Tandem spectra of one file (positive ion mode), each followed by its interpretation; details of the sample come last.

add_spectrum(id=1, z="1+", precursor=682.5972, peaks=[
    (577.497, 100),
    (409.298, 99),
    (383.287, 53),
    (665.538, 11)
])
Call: Tentative composition C41H80NO6+. A better scan would help confirm this. Much of the strong signal is not assigned to this ion. Retention time: 1483 s.

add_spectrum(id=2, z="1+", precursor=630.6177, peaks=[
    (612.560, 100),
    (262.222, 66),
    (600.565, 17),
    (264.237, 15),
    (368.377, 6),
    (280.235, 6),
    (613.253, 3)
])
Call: Tentative composition C42H80NO2+. A better scan would help confirm this. Much of the strong signal is not assigned to this ion. Retention time: 1484 s.

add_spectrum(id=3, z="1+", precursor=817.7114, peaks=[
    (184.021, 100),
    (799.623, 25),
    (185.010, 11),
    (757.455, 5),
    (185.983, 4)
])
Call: Tentative composition C47H98N2O6P+. A better scan would help confirm this. Much of the strong signal is not assigned to this ion. Retention time: 1486 s.

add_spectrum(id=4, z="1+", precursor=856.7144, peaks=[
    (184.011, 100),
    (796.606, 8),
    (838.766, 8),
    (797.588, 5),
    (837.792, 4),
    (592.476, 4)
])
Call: Tentative composition C50H99NO7P+. A better scan would help confirm this. Retention time: 1490 s.

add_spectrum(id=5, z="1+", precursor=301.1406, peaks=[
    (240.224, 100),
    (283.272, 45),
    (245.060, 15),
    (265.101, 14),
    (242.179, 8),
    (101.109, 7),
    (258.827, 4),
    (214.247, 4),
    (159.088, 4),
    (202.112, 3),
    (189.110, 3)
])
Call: Tentative composition C16H22NaO4+. A better scan would help confirm this. Much of the strong signal is not assigned to this ion. Retention time: 1491 s.

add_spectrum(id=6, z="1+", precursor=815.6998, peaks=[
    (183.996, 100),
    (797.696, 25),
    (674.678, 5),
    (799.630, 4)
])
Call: The ion is C47H96N2O6P+. A better scan would help confirm this. Retention time: 1495 s.

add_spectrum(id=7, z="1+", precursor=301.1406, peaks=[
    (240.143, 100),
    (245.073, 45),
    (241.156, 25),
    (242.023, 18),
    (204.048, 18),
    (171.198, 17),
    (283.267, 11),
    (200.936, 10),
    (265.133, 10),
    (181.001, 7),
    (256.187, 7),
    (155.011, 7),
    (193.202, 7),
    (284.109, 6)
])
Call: Tentative composition C16H22NaO4+. A better scan would help confirm this. Much of the strong signal is not assigned to this ion. Retention time: 1500 s.

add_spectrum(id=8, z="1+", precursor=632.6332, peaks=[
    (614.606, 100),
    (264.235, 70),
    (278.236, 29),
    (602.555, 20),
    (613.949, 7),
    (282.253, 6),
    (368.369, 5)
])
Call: Tentative composition C42H82NO2+. A better scan would help confirm this. Much of the strong signal is not assigned to this ion. Retention time: 1511 s.

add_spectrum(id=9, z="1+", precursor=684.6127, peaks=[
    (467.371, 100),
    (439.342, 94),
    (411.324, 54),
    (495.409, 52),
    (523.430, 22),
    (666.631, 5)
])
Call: The ion is C41H82NO6+. A better scan would help confirm this. Much of the strong signal is not assigned to this ion. Retention time: 1512 s.

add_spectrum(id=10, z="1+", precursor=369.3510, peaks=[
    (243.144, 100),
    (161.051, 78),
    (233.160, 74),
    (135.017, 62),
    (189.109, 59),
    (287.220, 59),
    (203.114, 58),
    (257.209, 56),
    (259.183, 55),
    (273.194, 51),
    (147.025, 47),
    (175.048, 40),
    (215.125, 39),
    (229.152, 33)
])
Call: The ion is C27H45+. A better scan would help confirm this. Much of the strong signal is not assigned to this ion. Retention time: 1514 s.

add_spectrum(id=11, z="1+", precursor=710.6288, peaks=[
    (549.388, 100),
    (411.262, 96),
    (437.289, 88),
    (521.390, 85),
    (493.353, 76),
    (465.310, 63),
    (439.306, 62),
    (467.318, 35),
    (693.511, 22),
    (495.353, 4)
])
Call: The ion is C43H84NO6+. A better scan would help confirm this. Much of the strong signal is not assigned to this ion. Retention time: 1514 s.

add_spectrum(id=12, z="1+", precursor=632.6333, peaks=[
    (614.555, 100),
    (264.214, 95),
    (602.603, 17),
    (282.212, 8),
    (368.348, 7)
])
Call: Tentative composition C42H82NO2+. A better scan would help confirm this. Much of the strong signal is not assigned to this ion. Retention time: 1519 s.

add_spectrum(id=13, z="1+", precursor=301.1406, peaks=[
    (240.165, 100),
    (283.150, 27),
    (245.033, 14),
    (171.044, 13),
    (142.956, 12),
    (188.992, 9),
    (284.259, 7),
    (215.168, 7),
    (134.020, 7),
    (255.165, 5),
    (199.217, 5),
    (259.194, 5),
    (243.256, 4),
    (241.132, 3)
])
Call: Tentative composition C16H22NaO4+. A better scan would help confirm this. Much of the strong signal is not assigned to this ion. Retention time: 1519 s.

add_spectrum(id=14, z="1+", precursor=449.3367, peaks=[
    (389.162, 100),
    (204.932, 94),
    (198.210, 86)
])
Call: Tentative composition C26H45N2O4+. A better scan would help confirm this. Retention time: 1523 s.

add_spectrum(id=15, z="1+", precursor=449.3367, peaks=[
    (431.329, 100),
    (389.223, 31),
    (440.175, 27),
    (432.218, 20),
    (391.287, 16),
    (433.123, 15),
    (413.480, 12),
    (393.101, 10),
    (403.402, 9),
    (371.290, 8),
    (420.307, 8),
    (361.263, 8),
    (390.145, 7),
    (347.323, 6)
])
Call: Tentative composition C26H45N2O4+. Retention time: 1523 s.

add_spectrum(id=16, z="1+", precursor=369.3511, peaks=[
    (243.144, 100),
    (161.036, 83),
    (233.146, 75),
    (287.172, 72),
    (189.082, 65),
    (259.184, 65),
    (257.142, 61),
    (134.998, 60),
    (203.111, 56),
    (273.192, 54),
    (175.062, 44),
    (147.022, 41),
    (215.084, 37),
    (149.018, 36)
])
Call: The ion is C27H45+. A better scan would help confirm this. Much of the strong signal is not assigned to this ion. Retention time: 1525 s.

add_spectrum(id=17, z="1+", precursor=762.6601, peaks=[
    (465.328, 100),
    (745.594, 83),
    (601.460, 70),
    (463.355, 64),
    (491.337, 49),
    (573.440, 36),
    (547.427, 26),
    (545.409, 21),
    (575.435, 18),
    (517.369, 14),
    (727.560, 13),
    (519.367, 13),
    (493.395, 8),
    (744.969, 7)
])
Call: The ion is C47H88NO6+. A better scan would help confirm this. Much of the strong signal is not assigned to this ion. Retention time: 1526 s.

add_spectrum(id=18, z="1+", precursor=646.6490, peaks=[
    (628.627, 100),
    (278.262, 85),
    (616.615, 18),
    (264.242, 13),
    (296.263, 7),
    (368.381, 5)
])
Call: The ion is C43H84NO2+. A better scan would help confirm this. Much of the strong signal is not assigned to this ion. Retention time: 1530 s.

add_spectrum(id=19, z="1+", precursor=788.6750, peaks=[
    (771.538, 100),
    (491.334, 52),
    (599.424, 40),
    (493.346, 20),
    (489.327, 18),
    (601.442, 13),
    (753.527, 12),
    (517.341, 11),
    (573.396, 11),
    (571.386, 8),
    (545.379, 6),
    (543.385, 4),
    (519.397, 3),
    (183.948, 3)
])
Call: Tentative composition C49H90NO6+. A better scan would help confirm this. Much of the strong signal is not assigned to this ion. Retention time: 1531 s.

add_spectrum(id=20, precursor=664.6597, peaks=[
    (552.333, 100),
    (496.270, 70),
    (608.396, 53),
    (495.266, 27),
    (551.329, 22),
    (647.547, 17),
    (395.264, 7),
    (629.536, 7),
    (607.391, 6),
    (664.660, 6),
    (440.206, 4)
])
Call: Tentative composition C43H86NO3+. Much of the strong signal is not assigned to this ion. Retention time: 1531 s.

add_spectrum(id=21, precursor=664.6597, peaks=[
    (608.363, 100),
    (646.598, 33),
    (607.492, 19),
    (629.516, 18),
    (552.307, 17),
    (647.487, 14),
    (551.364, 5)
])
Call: Tentative composition C43H86NO3+. A better scan would help confirm this. Much of the strong signal is not assigned to this ion. Retention time: 1532 s.

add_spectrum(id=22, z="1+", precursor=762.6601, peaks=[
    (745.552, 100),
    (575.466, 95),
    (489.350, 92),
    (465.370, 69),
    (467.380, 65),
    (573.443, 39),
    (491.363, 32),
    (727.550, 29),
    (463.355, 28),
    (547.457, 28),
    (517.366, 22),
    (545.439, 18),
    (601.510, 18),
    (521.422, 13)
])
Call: Tentative composition C47H88NO6+. Much of the strong signal is not assigned to this ion. Retention time: 1535 s.

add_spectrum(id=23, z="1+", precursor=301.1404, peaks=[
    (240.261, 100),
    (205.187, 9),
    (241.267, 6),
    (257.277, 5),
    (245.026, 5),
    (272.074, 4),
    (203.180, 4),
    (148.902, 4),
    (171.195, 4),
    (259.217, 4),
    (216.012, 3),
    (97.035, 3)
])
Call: Tentative composition C16H22NaO4+. A better scan would help confirm this. Much of the strong signal is not assigned to this ion. Retention time: 1537 s.

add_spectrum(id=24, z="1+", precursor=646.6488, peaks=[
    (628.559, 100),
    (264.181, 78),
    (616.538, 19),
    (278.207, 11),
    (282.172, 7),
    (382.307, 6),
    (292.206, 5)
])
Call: Reads as inorganic or metal-containing ion. Retention time: 1540 s.

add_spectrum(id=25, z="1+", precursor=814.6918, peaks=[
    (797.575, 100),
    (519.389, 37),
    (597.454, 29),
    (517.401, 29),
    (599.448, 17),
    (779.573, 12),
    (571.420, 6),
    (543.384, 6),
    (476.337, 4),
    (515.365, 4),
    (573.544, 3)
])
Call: Tentative composition C51H92NO6+. Much of the strong signal is not assigned to this ion. Retention time: 1540 s.

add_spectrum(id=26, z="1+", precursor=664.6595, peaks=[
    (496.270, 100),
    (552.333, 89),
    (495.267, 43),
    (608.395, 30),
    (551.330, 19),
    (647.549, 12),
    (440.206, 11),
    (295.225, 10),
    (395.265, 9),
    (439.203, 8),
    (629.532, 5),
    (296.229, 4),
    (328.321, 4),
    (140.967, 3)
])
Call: Tentative composition C43H86NO3+. Much of the strong signal is not assigned to this ion. Retention time: 1541 s.

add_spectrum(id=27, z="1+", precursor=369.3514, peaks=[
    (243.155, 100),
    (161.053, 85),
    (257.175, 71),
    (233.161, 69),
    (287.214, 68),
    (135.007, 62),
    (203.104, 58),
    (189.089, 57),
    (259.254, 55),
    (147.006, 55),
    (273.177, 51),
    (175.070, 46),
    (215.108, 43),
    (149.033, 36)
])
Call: The ion is C27H45+. A better scan would help confirm this. Much of the strong signal is not assigned to this ion. Retention time: 1543 s.

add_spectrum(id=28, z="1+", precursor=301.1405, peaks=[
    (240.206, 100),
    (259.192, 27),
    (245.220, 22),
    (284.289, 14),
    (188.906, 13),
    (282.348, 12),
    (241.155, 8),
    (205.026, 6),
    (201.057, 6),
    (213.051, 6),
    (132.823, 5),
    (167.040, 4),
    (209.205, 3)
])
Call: Tentative composition C16H22NaO4+. A better scan would help confirm this. Much of the strong signal is not assigned to this ion. Retention time: 1546 s.

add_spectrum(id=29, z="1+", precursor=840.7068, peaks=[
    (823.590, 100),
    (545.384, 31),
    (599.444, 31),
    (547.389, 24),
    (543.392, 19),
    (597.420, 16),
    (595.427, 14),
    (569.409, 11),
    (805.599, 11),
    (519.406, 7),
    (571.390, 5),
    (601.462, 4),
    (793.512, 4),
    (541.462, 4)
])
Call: Tentative composition C53H94NO6+. A better scan would help confirm this. Much of the strong signal is not assigned to this ion. Retention time: 1551 s.

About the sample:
Acquired on: LTQ Velos ETD
Run type: pooled QC
Method: LC-MS/MS lipidomics positive mode
Data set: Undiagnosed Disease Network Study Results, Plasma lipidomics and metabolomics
